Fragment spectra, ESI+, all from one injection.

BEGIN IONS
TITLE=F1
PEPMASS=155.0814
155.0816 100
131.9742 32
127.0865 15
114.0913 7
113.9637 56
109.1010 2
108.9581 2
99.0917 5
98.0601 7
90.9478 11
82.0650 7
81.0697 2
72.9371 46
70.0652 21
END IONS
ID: The ion is C7H11N2O2+. RT = 532 s

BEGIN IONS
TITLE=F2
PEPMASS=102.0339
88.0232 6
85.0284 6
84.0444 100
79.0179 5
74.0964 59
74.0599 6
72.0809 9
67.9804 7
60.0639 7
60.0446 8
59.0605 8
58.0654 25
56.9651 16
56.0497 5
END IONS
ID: Unknown. RT = 532 s

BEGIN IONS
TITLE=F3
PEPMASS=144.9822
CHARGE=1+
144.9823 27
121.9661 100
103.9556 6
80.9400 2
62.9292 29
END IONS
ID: Likely inorganic or metal-containing ion. Confidence 0.80. RT = 533 s

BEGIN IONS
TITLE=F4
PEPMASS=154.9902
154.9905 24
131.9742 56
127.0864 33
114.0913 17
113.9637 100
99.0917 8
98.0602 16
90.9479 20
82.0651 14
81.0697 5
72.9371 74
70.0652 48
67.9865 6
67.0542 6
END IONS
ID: Reads as iron adduct ion (FeC4H7N2O+). Confidence 0.95. RT = 534 s

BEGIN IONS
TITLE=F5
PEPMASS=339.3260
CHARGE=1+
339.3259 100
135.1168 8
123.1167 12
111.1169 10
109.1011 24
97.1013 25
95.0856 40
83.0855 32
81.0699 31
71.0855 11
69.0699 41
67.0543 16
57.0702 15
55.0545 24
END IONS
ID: Tentatively 8-hydroxydocosanoic acid, CCCCCCCCCCCCCCC(O)CCCCCCC(=O)O or a related isomer (C22H44O3, [M+H-H2O]+). Likely class: Fatty Acyls. Confidence 0.51. RT = 536 s.
Peak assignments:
- 55.0545: C4H7+
- 57.0702: C4H9+
- 67.0543: C5H7+
- 69.0699: C5H9+
- 71.0855: C5H11+
- 81.0699: C6H9+
- 83.0855: C6H11+
- 95.0856: C7H11+
- 97.1013: C7H13+
- 109.1011: C8H13+
- 111.1169: C8H15+
- 123.1167: C9H15+
- 135.1168: C10H15+
- 339.3259: C22H43O2+ (precursor)

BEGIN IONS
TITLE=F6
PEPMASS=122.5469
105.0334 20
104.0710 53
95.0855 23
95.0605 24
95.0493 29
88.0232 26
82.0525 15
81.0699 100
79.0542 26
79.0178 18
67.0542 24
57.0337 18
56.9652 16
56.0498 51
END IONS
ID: Not annotated. RT = 537 s

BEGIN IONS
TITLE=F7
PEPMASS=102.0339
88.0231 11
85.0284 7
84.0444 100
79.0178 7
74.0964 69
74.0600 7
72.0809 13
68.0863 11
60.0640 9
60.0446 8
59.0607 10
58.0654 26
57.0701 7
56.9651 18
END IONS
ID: Unknown. RT = 538 s

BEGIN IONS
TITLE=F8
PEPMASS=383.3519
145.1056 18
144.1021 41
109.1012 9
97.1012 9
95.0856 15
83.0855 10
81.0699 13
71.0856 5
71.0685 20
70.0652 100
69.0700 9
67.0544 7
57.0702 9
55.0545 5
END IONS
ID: Small ions: 144.1021 C7H14NO2+, 109.1012 C8H13+, 97.1012 C7H13+, 95.0856 C7H11+, 83.0855 C6H11+, 81.0699 C6H9+, 70.0652 C4H8N+, 69.0700 C5H9+, 67.0544 C5H7+, 57.0702 C4H9+. Commonly read as 70.0652 (proline immonium), though other structures fit. RT = 538 s

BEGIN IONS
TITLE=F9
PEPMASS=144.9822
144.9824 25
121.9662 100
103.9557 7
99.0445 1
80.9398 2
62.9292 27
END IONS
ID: Likely inorganic or metal-containing ion. Confidence 0.80. RT = 539 s

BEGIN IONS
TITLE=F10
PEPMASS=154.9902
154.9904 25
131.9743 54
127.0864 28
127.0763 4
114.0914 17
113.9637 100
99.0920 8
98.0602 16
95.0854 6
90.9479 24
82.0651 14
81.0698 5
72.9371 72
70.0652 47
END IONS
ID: Reads as iron adduct ion (FeC4H7N2O+). Confidence 0.95. RT = 539 s

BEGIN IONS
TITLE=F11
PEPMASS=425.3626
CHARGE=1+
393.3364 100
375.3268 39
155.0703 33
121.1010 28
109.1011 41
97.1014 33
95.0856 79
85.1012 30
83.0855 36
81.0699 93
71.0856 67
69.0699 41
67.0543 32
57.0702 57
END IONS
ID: Losses from the precursor: CH4O to 393.3364. Small ions: 155.0703 C8H11O3+, 121.1010 C9H13+, 109.1011 C8H13+, 97.1014 C7H13+, 95.0856 C7H11+, 85.1012 C6H13+, 83.0855 C6H11+, 81.0699 C6H9+, 71.0856 C5H11+, 69.0699 C5H9+, 67.0543 C5H7+, 57.0702 C4H9+. RT = 542 s

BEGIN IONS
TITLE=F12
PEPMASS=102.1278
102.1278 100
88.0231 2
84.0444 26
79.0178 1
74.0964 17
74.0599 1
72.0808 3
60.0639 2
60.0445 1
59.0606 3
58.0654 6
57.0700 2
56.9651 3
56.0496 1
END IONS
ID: The ion is C6H16N+. RT = 542 s

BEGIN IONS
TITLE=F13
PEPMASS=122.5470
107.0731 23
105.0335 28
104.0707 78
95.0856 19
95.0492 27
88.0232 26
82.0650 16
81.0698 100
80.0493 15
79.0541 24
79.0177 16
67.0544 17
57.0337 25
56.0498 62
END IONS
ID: Unknown. RT = 543 s

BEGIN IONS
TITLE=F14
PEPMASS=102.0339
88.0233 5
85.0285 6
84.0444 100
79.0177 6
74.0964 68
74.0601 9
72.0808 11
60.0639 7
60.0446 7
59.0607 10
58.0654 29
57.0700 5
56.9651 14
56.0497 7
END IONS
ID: Unknown. RT = 544 s

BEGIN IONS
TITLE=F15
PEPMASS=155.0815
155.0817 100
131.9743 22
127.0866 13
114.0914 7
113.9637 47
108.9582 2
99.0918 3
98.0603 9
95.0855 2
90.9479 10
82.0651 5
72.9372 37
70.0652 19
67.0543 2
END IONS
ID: The ion is C7H11N2O2+. RT = 544 s

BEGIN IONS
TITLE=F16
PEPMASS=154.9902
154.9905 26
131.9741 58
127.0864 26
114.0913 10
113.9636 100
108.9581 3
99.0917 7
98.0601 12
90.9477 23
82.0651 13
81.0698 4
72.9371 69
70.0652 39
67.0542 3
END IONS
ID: Reads as iron adduct ion (FeC4H7N2O+). Confidence 0.95. RT = 544 s

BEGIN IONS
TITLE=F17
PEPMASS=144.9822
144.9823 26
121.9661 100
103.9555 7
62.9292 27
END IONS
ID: Likely inorganic or metal-containing ion. Confidence 0.80. RT = 545 s

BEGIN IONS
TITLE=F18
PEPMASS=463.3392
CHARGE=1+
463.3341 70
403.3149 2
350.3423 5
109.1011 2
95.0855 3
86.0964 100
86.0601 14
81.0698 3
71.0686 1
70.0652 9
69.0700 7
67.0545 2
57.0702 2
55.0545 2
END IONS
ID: Small ions: 86.0964 C5H12N+, 86.0601 C4H8NO+, 70.0652 C4H8N+, 69.0700 C5H9+. Commonly read as 86.0964 (leucine or isoleucine immonium), though other structures fit. RT = 545 s

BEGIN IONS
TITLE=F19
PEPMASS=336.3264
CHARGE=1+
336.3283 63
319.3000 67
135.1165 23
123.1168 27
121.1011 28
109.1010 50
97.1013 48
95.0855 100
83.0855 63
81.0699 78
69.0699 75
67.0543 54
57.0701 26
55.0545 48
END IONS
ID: Tentatively the lipid FA 22:2 amide (C22H41NO, [M+H]+). Confidence 0.61. RT = 546 s.
Peak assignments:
- 55.0545: C4H7+
- 57.0701: C4H9+
- 67.0543: C5H7+
- 69.0699: C5H9+
- 81.0699: C6H9+
- 83.0855: C6H11+
- 95.0855: C7H11+
- 97.1013: C7H13+
- 109.1010: C8H13+
- 121.1011: C9H13+
- 123.1168: C9H15+
- 135.1165: C10H15+
- 319.3000: C22H39O+ (NH3 lost)
- 336.3283: C22H42NO+ (precursor)

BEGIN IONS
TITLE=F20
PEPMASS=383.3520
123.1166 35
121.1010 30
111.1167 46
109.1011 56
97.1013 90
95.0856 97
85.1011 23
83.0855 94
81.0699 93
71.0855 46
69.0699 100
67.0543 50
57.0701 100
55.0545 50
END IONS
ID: Tentatively the lipid FA 24:1;O (C24H46O3, [M+H]+). Confidence 0.58. RT = 546 s.
Peak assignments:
- 55.0545: C4H7+
- 57.0701: C4H9+
- 67.0543: C5H7+
- 69.0699: C5H9+
- 71.0855: C5H11+
- 81.0699: C6H9+
- 83.0855: C6H11+
- 85.1011: C6H13+
- 95.0856: C7H11+
- 97.1013: C7H13+
- 109.1011: C8H13+
- 111.1167: C8H15+
- 121.1010: C9H13+
- 123.1166: C9H15+

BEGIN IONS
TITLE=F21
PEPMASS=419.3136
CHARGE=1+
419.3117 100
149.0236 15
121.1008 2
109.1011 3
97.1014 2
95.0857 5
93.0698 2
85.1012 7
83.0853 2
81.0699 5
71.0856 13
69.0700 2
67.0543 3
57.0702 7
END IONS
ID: Small ions: 121.1008 C9H13+, 109.1011 C8H13+, 97.1014 C7H13+, 95.0857 C7H11+, 93.0698 C7H9+, 85.1012 C6H13+, 83.0853 C6H11+, 81.0699 C6H9+, 71.0856 C5H11+, 69.0700 C5H9+, 67.0543 C5H7+, 57.0702 C4H9+. Candidate ion formulas, none certain: C26H43O4+ (97% of fragment height); C24H44NaO4+ (97% of fragment height). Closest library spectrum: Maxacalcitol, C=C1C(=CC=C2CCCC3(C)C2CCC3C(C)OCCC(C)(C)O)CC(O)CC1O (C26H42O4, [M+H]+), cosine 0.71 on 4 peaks; too weak to name it. RT = 547 s

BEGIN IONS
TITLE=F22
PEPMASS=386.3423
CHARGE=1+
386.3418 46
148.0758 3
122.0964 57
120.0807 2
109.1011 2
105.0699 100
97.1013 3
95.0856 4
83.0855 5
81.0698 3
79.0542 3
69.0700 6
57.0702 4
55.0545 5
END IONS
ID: Tentatively the lipid FA 18:1 amide of phenethylamine (C26H43NO, [M+H]+). Confidence 0.53. RT = 548 s.
Peak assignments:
- 55.0545: C4H7+
- 69.0700: C5H9+
- 83.0855: C6H11+
- 95.0856: C7H11+
- 105.0699: C8H9+
- 122.0964: C8H12N+
- 386.3418: C26H44NO+ (precursor)

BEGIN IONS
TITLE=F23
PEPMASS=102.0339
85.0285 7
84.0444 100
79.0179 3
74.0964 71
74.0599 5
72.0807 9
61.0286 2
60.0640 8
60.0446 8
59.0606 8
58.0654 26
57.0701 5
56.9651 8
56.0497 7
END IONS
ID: No confident match or formula. RT = 549 s

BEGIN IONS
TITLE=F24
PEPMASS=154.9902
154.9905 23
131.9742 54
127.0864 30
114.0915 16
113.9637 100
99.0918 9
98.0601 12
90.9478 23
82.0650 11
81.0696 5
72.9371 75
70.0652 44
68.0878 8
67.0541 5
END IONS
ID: Reads as iron adduct ion (FeC4H7N2O+). Confidence 0.95. RT = 550 s

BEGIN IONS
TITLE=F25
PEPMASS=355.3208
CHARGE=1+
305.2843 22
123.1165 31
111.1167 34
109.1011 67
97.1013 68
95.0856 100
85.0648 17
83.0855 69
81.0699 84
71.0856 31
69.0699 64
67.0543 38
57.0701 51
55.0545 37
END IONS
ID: C22H43O3+; most likely C22H42O3 as [M+H]+. No structure assigned. Confidence 0.88. RT = 550 s.
Peak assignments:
- 55.0545: C4H7+
- 57.0701: C4H9+
- 67.0543: C5H7+
- 69.0699: C5H9+
- 71.0856: C5H11+
- 81.0699: C6H9+
- 83.0855: C6H11+
- 85.0648: C5H9O+
- 95.0856: C7H11+
- 97.1013: C7H13+
- 109.1011: C8H13+
- 111.1167: C8H15+
- 123.1165: C9H15+
- 305.2843: C21H37O+ (CH6O2 lost)

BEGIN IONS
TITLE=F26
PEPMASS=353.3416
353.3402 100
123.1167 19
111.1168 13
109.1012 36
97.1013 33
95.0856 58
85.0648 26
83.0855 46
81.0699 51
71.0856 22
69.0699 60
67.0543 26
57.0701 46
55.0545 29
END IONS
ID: Likely the lipid FA 23:1 (C23H44O2, [M+H]+). Confidence 0.83. RT = 550 s.
Peak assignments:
- 55.0545: C4H7+
- 57.0701: C4H9+
- 67.0543: C5H7+
- 69.0699: C5H9+
- 71.0856: C5H11+
- 81.0699: C6H9+
- 83.0855: C6H11+
- 85.0648: C5H9O+
- 95.0856: C7H11+
- 97.1013: C7H13+
- 109.1012: C8H13+
- 111.1168: C8H15+
- 123.1167: C9H15+
- 353.3402: C23H45O2+ (precursor)

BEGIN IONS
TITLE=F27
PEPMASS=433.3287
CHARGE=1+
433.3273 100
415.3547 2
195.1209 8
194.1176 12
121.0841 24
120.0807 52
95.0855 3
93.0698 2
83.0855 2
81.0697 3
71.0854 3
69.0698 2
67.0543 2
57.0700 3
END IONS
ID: Small ions: 120.0807 C8H10N+, 95.0855 C7H11+, 81.0697 C6H9+, 57.0700 C4H9+. Commonly read as 120.0807 (phenylalanine immonium), though other structures fit. RT = 550 s

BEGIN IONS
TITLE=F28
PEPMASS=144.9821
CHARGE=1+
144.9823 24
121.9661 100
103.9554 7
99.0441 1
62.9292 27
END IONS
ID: Likely inorganic or metal-containing ion. Confidence 0.80. RT = 551 s

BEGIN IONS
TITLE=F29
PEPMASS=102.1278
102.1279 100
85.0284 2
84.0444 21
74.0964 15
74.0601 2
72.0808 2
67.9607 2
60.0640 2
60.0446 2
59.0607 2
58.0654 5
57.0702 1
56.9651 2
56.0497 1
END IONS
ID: The ion is C6H16N+. RT = 551 s

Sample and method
Source: Ruegeria arenilitoris
Acquired on: Q Exactive Plus
Preparation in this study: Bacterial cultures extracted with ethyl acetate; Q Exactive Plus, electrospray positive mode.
Sample metadata: material: bacterial culture extract from marine coral isolate; extract: ethyl acetate; method: Q Exactive Plus, positive ESI
Dataset: 18 Bacterial Strains 03092020
Tags: marine, bacteria
MassIVE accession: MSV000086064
